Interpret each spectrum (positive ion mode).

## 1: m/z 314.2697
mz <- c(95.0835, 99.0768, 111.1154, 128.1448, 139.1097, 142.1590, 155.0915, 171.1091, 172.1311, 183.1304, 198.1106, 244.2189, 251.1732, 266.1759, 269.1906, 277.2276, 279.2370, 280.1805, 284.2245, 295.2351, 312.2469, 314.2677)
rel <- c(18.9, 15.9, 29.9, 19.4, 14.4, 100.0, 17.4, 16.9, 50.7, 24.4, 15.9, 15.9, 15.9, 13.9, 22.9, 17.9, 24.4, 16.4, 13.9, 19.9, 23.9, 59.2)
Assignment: Tentative composition C18H36NO3+. Much of the strong signal is not assigned to this ion. tR 304 s.

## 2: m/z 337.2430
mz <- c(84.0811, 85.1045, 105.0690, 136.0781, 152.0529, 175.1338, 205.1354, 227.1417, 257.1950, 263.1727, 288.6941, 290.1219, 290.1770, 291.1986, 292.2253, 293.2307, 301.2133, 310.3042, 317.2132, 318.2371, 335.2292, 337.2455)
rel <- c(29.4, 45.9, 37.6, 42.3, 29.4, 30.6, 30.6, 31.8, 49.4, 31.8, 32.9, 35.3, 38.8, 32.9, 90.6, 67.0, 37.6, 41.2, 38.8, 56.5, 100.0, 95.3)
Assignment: Low-mass fragments fit 105.0690 C8H9+, 84.0811 C5H10N+. Commonly read as 84.0811 (lysine or pipecolate immonium), though other structures fit. Formula: undetermined. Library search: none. tR 319 s.

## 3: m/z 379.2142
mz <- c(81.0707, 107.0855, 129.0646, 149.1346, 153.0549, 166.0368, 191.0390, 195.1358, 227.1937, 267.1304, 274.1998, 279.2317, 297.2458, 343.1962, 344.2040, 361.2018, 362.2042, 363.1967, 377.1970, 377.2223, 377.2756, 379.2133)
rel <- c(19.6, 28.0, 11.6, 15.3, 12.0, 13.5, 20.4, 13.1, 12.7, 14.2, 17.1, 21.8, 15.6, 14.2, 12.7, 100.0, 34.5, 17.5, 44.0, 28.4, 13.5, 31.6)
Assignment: Mass differences fit H2O to 361.2018. Low-mass fragments fit 153.0549 C8H9O3+, 107.0855 C8H11+. Formula: undetermined. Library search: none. tR 327 s.

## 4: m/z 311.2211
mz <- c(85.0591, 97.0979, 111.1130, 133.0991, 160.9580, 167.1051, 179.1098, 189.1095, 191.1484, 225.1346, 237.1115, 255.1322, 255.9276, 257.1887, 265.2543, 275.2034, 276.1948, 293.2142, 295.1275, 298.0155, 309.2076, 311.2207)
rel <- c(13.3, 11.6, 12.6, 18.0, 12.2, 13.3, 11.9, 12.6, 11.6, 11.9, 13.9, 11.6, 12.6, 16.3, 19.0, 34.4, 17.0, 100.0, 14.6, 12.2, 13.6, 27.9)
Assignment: Tentative composition C18H31O4+. Much of the strong signal is not assigned to this ion. tR 348 s.

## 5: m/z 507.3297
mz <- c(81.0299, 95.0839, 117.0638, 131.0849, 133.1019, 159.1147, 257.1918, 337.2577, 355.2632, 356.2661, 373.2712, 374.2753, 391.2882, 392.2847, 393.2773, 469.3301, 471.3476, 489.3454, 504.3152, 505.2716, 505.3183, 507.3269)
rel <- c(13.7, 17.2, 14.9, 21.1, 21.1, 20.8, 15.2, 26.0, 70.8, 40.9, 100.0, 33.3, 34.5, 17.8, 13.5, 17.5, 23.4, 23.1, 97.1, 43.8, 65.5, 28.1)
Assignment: Low-mass fragments fit 131.0849 C10H11+. Formula: undetermined. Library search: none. tR 351 s.

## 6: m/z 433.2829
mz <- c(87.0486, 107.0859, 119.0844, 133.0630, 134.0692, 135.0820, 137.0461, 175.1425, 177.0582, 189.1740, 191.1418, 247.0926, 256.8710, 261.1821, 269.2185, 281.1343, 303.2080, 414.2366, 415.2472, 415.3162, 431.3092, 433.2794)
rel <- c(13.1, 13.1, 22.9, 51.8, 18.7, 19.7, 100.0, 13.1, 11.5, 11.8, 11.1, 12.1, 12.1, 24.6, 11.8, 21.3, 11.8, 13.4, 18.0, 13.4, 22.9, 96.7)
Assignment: Low-mass fragments fit 119.0844 C9H11+, 107.0859 C8H11+. Formula: undetermined. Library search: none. tR 363 s.

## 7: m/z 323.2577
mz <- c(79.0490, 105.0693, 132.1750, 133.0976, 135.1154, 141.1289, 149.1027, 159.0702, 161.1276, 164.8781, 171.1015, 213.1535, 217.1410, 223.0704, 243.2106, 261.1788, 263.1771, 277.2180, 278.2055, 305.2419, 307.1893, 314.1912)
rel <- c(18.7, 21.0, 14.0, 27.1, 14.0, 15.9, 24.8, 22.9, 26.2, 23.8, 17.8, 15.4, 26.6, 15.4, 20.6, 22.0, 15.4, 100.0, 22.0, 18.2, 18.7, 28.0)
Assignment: Tentative composition C20H35O3+. Much of the strong signal is not assigned to this ion. tR 375 s.

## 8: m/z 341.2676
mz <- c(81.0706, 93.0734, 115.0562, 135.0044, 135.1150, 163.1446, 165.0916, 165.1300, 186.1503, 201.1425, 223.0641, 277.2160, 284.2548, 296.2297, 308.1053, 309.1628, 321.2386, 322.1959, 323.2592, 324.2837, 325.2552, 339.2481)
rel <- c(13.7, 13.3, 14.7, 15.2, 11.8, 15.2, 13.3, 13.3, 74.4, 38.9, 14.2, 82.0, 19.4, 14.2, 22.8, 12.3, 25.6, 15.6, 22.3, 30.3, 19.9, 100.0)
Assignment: Tentative composition C20H37O4+. Much of the strong signal is not assigned to this ion. tR 381 s.

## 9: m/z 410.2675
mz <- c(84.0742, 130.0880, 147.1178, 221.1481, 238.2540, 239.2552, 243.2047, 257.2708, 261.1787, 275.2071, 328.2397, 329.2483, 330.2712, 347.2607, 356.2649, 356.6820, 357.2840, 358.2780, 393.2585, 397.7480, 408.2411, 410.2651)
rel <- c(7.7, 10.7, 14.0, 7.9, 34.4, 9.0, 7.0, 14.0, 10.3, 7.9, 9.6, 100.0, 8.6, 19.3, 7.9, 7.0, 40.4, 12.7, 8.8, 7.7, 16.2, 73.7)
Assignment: Tentative composition C19H41NO6P+. A better scan would help confirm this. tR 410 s.

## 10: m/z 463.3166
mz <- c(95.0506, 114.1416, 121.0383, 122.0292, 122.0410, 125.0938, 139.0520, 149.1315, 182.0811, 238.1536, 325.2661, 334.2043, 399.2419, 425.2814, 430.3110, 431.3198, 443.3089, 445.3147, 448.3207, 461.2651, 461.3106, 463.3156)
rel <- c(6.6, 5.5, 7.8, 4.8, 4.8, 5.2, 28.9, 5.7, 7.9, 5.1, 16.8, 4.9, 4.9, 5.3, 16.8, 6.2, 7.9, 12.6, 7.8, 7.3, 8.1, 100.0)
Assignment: Mass differences fit HF to 443.3089. Low-mass fragments fit 149.1315 C11H17+. Formula: undetermined. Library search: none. tR 426 s.

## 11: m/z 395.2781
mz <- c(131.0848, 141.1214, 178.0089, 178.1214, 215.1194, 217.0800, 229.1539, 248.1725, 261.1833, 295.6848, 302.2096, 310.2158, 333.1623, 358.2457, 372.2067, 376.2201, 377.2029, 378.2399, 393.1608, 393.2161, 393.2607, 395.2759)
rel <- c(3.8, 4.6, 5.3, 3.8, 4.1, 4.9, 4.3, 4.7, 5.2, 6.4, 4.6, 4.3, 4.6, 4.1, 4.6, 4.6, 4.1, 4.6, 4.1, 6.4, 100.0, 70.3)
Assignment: Candidate ion formulas, none certain: C23H39O5+ (score 0.57, explains 28%). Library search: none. tR 432 s.

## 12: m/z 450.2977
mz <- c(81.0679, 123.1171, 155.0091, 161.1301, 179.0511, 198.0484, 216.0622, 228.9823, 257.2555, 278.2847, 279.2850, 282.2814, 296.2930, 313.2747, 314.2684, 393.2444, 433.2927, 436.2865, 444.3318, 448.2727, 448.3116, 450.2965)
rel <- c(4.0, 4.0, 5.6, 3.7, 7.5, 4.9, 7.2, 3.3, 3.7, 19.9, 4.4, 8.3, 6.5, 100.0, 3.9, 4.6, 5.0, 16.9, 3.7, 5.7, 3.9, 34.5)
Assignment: Tentative composition C22H45NO6P+. A better scan would help confirm this. tR 450 s.

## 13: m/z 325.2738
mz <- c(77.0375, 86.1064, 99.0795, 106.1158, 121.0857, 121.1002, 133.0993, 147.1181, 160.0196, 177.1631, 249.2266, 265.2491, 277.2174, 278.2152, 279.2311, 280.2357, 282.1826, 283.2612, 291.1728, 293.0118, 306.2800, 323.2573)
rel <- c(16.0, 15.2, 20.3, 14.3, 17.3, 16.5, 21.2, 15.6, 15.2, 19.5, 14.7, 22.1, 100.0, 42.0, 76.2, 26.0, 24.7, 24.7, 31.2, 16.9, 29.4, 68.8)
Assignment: Mass differences fit C2H6O to 279.2311. Low-mass fragments fit 121.1002 C9H13+, 121.0857 C5H13O3+. Formula: undetermined. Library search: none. tR 507 s.

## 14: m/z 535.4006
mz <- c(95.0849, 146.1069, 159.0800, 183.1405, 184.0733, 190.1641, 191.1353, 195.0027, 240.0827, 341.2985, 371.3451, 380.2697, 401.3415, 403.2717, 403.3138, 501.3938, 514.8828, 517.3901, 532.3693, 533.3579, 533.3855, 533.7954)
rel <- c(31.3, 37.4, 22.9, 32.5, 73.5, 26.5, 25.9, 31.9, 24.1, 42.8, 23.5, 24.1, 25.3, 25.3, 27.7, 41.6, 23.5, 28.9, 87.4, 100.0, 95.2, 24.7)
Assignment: Mass differences fit H2O to 517.3901. Low-mass fragments fit 95.0849 C7H11+. Formula: undetermined. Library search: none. tR 534 s.

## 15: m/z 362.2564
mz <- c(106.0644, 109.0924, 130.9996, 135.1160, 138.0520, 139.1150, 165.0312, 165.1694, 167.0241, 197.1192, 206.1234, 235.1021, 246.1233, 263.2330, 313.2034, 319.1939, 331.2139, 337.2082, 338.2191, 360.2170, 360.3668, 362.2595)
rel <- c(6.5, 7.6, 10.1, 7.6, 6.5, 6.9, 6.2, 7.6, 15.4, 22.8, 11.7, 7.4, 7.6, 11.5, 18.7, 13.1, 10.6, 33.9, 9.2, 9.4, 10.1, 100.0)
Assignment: Mass differences fit CH5N to 331.2139. Low-mass fragments fit 135.1160 C10H15+, 106.0644 C7H8N+. Formula: undetermined. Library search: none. tR 564 s.

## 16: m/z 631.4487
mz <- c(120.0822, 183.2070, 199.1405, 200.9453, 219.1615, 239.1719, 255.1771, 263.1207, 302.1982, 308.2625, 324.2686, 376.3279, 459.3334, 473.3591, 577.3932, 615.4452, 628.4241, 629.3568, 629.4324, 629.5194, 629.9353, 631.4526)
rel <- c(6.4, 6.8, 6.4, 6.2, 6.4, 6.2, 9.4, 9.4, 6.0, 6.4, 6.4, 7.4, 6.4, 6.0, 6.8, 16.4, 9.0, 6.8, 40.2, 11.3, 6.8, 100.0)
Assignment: Formula: undetermined. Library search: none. tR 655 s.

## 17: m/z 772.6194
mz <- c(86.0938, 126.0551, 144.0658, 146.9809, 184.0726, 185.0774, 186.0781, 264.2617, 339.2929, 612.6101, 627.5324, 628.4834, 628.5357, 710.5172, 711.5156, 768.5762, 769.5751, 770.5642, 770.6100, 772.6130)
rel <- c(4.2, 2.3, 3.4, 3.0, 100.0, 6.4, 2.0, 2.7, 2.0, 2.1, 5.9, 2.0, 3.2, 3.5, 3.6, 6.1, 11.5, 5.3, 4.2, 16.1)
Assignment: Likely the lipid PC O-36:2 (C44H86NO7P, [M+H]+). A better scan would help confirm this. tR 656 s.
Fragment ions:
- 184.0726 = C5H15NO4P+
- 627.5324 = C41H71O4+
- 772.6130 = C44H87NO7P+ precursor

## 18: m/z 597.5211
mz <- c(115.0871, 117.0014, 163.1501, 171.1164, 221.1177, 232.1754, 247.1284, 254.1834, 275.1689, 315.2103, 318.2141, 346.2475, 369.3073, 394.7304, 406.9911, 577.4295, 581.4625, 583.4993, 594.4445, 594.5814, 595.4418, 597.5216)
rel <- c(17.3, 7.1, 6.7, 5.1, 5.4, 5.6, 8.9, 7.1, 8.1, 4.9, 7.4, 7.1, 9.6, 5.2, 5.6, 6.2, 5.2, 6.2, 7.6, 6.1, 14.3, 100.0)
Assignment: Tentative composition C35H69N2O5+. A better scan would help confirm this. tR 692 s.

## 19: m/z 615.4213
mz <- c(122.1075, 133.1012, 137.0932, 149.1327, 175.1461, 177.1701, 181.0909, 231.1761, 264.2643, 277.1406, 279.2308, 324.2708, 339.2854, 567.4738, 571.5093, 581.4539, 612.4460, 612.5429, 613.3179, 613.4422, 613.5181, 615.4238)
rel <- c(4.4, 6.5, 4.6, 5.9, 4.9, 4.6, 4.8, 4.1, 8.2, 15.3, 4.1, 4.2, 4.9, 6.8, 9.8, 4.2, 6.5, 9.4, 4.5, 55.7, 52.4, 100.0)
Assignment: Low-mass fragments fit 149.1327 C11H17+, 133.1012 C10H13+. Formula: undetermined. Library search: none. tR 731 s.

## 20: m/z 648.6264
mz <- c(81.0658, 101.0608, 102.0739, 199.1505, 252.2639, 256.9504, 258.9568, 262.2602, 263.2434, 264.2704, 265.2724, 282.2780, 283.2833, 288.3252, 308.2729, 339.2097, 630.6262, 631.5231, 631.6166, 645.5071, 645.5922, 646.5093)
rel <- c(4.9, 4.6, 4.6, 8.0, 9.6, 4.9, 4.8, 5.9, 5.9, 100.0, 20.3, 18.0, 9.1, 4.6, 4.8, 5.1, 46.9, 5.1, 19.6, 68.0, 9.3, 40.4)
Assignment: Composition C42H82NO3+; not identified further. A better scan would help confirm this. Much of the strong signal is not assigned to this ion. tR 764 s.

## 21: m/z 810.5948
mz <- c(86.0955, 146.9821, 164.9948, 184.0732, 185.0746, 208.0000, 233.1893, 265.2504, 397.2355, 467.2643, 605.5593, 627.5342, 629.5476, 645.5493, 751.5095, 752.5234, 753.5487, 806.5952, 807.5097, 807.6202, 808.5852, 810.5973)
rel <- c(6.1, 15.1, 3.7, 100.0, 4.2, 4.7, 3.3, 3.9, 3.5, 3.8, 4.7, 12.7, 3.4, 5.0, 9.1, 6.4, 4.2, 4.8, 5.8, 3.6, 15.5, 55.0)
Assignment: Tentative composition C44H86NNaO8P+. This ion alone may not settle the call. tR 766 s.
Fragment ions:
- 86.0955 = C5H12N+
- 146.9821 = C2H5NaO4P+
- 627.5342 = C41H71O4+
- 810.5973 = C44H86NNaO8P+ precursor

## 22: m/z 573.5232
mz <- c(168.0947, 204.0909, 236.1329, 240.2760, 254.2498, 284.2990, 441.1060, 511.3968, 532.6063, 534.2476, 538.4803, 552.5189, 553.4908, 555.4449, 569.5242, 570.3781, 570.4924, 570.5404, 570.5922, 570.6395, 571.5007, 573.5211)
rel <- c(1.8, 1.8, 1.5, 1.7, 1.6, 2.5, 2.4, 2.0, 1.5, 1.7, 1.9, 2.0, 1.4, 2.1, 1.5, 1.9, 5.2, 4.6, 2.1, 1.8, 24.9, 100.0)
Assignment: Tentative composition C38H69O3+. This ion alone may not settle the call. tR 805 s.

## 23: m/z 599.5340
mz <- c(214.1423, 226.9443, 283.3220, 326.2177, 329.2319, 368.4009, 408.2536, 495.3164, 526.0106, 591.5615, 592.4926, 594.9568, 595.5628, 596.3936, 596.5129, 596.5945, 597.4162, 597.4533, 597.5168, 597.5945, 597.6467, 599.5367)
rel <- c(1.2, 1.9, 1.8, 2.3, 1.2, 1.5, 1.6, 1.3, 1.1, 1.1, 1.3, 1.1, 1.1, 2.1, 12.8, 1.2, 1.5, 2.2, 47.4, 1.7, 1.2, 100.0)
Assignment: Candidate ion formulas, none certain: C35H71N2O5+ (score 0.09, explains 51%). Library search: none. tR 858 s.

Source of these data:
Source: Mus musculus
Acquired on: maXis
Preparation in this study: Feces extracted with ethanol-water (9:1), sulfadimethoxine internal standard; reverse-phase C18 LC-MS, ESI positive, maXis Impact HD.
Sample metadata: material: feces; time: 11 months; method: reverse phase C18, ESI positive, maXis Impact HD; treatment: high-fat diet; antibiotics: none; extract: ethanol-water (9:1); strain: C57Bl/6; health: HCC
Data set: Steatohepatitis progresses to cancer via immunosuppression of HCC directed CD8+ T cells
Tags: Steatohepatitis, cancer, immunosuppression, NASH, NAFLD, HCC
